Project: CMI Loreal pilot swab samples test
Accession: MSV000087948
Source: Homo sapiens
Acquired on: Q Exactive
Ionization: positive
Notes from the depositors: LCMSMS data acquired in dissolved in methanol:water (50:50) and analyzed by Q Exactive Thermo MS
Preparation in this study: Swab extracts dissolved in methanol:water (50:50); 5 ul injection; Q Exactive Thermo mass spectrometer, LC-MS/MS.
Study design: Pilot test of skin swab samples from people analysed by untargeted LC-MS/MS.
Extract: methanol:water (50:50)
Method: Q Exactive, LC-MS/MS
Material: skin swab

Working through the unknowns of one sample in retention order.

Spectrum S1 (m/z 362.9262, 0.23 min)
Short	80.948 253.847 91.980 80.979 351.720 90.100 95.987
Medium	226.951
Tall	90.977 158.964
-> Reads as salt cluster ion (C5H5O10Na6+). Confidence 0.94.

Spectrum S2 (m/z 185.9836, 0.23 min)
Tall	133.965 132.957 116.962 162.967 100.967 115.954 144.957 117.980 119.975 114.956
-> Likely inorganic or metal-containing ion. Confidence 0.80.

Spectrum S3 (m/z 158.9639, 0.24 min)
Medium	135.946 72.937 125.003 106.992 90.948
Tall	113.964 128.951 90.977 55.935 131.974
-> Likely inorganic or metal-containing ion. Confidence 0.80.

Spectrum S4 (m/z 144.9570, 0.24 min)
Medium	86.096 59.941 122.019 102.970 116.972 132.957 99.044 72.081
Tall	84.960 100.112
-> Likely inorganic or metal-containing ion. Confidence 0.80.

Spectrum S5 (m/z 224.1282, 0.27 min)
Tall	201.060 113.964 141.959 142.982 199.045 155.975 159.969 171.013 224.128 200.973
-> Best ion formula, uncertain: C12H18NO3+. The call may need more than this one scan. Some main peaks are unassigned, so the spectrum may be mixed.

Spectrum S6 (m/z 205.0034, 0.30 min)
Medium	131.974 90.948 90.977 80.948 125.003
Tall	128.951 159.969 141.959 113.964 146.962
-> Likely inorganic or metal-containing ion. Confidence 0.80.

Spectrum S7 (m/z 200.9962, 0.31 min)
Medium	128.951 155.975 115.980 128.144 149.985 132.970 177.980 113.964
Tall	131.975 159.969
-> Likely inorganic or metal-containing ion. Confidence 0.80.

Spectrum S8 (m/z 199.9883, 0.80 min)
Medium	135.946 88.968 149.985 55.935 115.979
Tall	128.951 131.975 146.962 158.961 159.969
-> Likely inorganic or metal-containing ion. Confidence 0.80.

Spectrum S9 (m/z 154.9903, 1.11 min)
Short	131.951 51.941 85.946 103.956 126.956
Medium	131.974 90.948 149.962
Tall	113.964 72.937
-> Likely inorganic or metal-containing ion. Confidence 0.80.

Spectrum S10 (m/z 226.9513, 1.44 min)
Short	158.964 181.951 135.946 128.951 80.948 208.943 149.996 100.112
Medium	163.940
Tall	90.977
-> Likely inorganic or metal-containing ion. Confidence 0.80.

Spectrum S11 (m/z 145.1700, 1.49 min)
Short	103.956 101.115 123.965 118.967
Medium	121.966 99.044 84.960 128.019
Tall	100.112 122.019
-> Likely formula C8H20N2 ([M+H]+, ion C8H21N2+). Some main peaks are unassigned, so the spectrum may be mixed.

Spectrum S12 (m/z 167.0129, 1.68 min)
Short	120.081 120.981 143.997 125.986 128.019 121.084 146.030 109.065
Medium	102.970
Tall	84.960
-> Reads as calcium adduct ion (CaC5H7N2O2+). Confidence 0.86.

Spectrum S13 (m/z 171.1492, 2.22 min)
Short	149.940 72.045 [C3H6NO+ (C6H13N lost)]
Medium	142.147 171.149 [C9H19N2O+ (precursor)] 89.071 [C3H9N2O+ (C6H10 lost)] 107.950 72.081 [C4H10N+ (C5H9NO lost)]
Tall	100.112 [C6H14N+ (C3H5NO lost)] 148.977 130.967
-> Likely formula C9H18N2O ([M+H]+, ion C9H19N2O+). Confidence 0.81.

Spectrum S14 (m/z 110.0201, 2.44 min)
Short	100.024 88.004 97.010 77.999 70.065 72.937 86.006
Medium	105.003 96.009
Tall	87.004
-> Reads as magnesium adduct ion (MgC2H4N3O+). Confidence 0.91.

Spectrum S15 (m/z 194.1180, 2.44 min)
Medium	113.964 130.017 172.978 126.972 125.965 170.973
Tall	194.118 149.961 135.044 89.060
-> Best ion formula, uncertain: C11H16NO2+. The call may need more than this one scan. Some main peaks are unassigned, so the spectrum may be mixed.
